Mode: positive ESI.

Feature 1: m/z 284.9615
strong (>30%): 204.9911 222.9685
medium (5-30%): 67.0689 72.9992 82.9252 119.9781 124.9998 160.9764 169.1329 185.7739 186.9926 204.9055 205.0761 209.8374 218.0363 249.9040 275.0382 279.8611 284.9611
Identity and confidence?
[M+H]+ of C6H12Cl3O4P, probably Tris(2-chloroethyl) phosphate, O=P(OCCCl)(OCCCl)OCCCl. Likely class: Organic phosphoric acids and derivatives. This scan alone may not settle the call. (p = 0.87). RT = 881 s.
Possible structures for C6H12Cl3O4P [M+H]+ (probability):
87% Tris(2-chloroethyl) phosphate, O=P(OCCCl)(OCCCl)OCCCl
13% something else

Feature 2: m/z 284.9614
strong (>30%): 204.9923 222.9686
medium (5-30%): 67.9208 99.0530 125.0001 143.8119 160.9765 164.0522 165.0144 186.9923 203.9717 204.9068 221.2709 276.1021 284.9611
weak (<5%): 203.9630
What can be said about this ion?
[M+H]+ of C6H12Cl3O4P, probably Tris(2-chloroethyl) phosphate, O=P(OCCCl)(OCCCl)OCCCl. Likely class: Organic phosphoric acids and derivatives. This scan alone may not settle the call. (p = 0.87). RT = 884 s.
Possible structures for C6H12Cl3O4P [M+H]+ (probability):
87% Tris(2-chloroethyl) phosphate, O=P(OCCCl)(OCCCl)OCCCl
13% something else

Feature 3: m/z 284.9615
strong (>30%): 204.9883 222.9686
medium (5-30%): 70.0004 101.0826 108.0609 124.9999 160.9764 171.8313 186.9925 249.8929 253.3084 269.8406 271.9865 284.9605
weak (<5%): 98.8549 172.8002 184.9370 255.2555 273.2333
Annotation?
[M+H]+ of C6H12Cl3O4P, probably Tris(2-chloroethyl) phosphate, O=P(OCCCl)(OCCCl)OCCCl. Likely class: Organic phosphoric acids and derivatives. This scan alone may not settle the call. (p = 0.87). RT = 900 s.
Possible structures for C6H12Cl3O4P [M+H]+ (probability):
87% Tris(2-chloroethyl) phosphate, O=P(OCCCl)(OCCCl)OCCCl
13% something else

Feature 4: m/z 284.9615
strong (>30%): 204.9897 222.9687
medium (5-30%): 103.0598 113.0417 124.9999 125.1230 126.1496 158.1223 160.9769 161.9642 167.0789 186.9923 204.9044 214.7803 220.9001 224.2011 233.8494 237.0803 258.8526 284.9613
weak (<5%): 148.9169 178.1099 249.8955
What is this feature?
[M+H]+ of C6H12Cl3O4P, probably Tris(2-chloroethyl) phosphate, O=P(OCCCl)(OCCCl)OCCCl. This scan alone may not settle the call. (p = 0.84). RT = 906 s.
Possible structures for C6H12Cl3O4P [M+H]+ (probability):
84% Tris(2-chloroethyl) phosphate, O=P(OCCCl)(OCCCl)OCCCl
16% something else

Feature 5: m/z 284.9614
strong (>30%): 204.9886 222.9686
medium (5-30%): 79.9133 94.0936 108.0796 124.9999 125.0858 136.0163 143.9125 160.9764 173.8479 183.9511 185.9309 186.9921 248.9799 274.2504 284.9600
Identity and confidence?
[M+H]+ of C6H12Cl3O4P, probably Tris(2-chloroethyl) phosphate, O=P(OCCCl)(OCCCl)OCCCl. Likely class: Organic phosphoric acids and derivatives. This scan alone may not settle the call. (p = 0.72). RT = 909 s.
Possible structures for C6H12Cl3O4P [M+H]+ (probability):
72% Tris(2-chloroethyl) phosphate, O=P(OCCCl)(OCCCl)OCCCl
28% something else

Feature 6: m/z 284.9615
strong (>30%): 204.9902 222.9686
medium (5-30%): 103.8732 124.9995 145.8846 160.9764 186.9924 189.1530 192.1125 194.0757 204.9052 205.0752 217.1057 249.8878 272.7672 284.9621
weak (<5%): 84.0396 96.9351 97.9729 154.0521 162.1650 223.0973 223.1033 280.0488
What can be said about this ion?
[M+H]+ of C6H12Cl3O4P, probably Tris(2-chloroethyl) phosphate, O=P(OCCCl)(OCCCl)OCCCl. This scan alone may not settle the call. (p = 0.84). RT = 914 s.
Possible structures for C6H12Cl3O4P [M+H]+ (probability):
84% Tris(2-chloroethyl) phosphate, O=P(OCCCl)(OCCCl)OCCCl
16% something else

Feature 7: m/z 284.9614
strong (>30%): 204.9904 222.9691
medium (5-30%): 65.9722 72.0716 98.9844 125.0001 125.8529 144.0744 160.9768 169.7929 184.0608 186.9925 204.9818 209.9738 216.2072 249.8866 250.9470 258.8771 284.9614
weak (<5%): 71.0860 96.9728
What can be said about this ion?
The ion is C6H13Cl3O4P+. This scan alone may not settle the call. RT = 917 s

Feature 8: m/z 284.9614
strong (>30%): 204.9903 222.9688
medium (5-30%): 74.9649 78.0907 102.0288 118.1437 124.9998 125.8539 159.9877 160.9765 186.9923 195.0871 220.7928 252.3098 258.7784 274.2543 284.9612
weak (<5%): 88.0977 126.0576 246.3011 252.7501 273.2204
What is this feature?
Tentatively Tris(2-chloroethyl) phosphate, O=P(OCCCl)(OCCCl)OCCCl (C6H12Cl3O4P, [M+H]+). Likely class: Organic phosphoric acids and derivatives. This scan alone may not settle the call. (p = 0.66). RT = 919 s.
Possible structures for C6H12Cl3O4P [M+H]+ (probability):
66% Tris(2-chloroethyl) phosphate, O=P(OCCCl)(OCCCl)OCCCl
34% something else

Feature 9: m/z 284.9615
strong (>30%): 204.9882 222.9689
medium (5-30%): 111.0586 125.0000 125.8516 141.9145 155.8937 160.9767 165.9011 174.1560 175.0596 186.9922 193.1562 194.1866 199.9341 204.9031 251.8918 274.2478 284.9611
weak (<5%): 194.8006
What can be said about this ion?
The ion is C6H13Cl3O4P+. This scan alone may not settle the call. RT = 922 s

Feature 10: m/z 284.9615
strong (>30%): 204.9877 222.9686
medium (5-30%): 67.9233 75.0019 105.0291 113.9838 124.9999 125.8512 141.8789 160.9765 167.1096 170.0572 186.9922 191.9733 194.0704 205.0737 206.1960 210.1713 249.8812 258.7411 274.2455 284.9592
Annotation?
[M+H]+ of C6H12Cl3O4P, probably Tris(2-chloroethyl) phosphate, O=P(OCCCl)(OCCCl)OCCCl. Likely class: Organic phosphoric acids and derivatives. This scan alone may not settle the call. (p = 0.78). RT = 927 s.
Possible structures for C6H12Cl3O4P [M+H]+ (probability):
78% Tris(2-chloroethyl) phosphate, O=P(OCCCl)(OCCCl)OCCCl
22% something else

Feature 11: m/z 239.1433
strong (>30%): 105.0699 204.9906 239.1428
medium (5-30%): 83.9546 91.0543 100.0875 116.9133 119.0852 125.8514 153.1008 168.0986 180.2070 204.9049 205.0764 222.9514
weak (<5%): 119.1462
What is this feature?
Main product ions: 119.0852 C9H11+, 105.0699 C8H9+. Tentative composition C17H19O+. (p = 0.68). RT = 938 s

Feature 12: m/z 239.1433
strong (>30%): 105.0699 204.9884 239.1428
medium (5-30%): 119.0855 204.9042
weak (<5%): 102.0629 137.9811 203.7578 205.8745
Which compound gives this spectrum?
Likely formula C17H18O ([M+H]+, ion C17H19O+). This scan alone may not settle the call. (p = 0.90). RT = 941 s

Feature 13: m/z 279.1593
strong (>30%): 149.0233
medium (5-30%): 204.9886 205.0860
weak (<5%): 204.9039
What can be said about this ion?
Tentatively Dibutyl phthalate, CCCCOC(=O)c1ccccc1C(=O)OCCCC or a related isomer (C16H22O4, [M+H]+). Likely class: Benzene and substituted derivatives. (p = 0.65). RT = 943 s.
Possible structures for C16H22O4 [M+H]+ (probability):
43% Dibutyl phthalate, CCCCOC(=O)c1ccccc1C(=O)OCCCC
7% Butyl isobutyl phthalate, CCCCOC(=O)c1ccccc1C(=O)OCC(C)C
4% Diisobutyl phthalate, CC(C)COC(=O)c1ccccc1C(=O)OCC(C)C
46% something else

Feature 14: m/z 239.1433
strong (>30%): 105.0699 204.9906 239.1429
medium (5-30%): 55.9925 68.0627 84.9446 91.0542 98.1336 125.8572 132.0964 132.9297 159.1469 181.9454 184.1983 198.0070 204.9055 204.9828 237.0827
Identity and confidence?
Likely formula C17H18O ([M+H]+, ion C17H19O+). This scan alone may not settle the call. (p = 0.90). RT = 946 s

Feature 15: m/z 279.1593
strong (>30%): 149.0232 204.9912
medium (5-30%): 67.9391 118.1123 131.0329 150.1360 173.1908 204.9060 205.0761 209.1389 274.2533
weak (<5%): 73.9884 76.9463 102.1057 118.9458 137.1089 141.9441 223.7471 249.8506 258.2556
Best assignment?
Likely formula C16H22O4 ([M+H]+, ion C16H23O4+). Likely class: Benzene and substituted derivatives. (p = 0.87). RT = 951 s

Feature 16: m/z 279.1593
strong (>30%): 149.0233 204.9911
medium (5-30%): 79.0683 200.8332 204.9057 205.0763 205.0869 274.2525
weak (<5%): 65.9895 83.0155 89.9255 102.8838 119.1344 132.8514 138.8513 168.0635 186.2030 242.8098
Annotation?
Fragments: 205.0869 C12H13O3+, 149.0233 C8H5O3+. Tentatively Dibutyl phthalate, CCCCOC(=O)c1ccccc1C(=O)OCCCC or a related isomer (C16H22O4, [M+H]+). Likely class: Benzene and substituted derivatives. (p = 0.65). RT = 954 s.
Possible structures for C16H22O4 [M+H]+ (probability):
43% Dibutyl phthalate, CCCCOC(=O)c1ccccc1C(=O)OCCCC
7% Butyl isobutyl phthalate, CCCCOC(=O)c1ccccc1C(=O)OCC(C)C
4% Diisobutyl phthalate, CC(C)COC(=O)c1ccccc1C(=O)OCC(C)C
46% something else

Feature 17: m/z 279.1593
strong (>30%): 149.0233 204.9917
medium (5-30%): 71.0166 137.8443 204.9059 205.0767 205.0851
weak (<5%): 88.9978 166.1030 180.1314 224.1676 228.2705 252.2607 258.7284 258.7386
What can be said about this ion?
Main product ions: 205.0851 C12H13O3+, 149.0233 C8H5O3+. Tentatively Dibutyl phthalate, CCCCOC(=O)c1ccccc1C(=O)OCCCC or a related isomer (C16H22O4, [M+H]+). Likely class: Benzene and substituted derivatives. (p = 0.65). RT = 956 s.
Possible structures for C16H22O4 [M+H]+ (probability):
43% Dibutyl phthalate, CCCCOC(=O)c1ccccc1C(=O)OCCCC
7% Butyl isobutyl phthalate, CCCCOC(=O)c1ccccc1C(=O)OCC(C)C
3% Diisobutyl phthalate, CC(C)COC(=O)c1ccccc1C(=O)OCC(C)C
47% something else

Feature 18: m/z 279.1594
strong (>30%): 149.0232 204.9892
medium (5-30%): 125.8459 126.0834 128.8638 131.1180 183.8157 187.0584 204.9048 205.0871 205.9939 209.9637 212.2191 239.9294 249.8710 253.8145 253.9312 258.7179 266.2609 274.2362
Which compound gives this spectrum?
Tentatively Dibutyl phthalate, CCCCOC(=O)c1ccccc1C(=O)OCCCC or a related isomer (C16H22O4, [M+H]+). Likely class: Benzene and substituted derivatives. (p = 0.65). RT = 959 s.
Possible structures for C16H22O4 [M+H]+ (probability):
34% Dibutyl phthalate, CCCCOC(=O)c1ccccc1C(=O)OCCCC
4% Butyl isobutyl phthalate, CCCCOC(=O)c1ccccc1C(=O)OCC(C)C
4% Diisobutyl phthalate, CC(C)COC(=O)c1ccccc1C(=O)OCC(C)C
58% something else

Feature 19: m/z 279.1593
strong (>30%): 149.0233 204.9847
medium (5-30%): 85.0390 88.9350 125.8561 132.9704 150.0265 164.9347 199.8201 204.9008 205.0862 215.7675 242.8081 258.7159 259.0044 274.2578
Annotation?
Tentatively Dibutyl phthalate, CCCCOC(=O)c1ccccc1C(=O)OCCCC or a related isomer (C16H22O4, [M+H]+). Likely class: Benzene and substituted derivatives. (p = 0.65). RT = 962 s.
Possible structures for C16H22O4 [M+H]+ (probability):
34% Dibutyl phthalate, CCCCOC(=O)c1ccccc1C(=O)OCCCC
8% Butyl isobutyl phthalate, CCCCOC(=O)c1ccccc1C(=O)OCC(C)C
3% Diisobutyl phthalate, CC(C)COC(=O)c1ccccc1C(=O)OCC(C)C
55% something else

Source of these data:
Organism: Chrysotila carterae
Mass spectrometer: LTQ Orbitrap
Sample metadata: material: microalgal culture extract; extract: ethyl acetate; strain: CCAP 961-2
Dataset: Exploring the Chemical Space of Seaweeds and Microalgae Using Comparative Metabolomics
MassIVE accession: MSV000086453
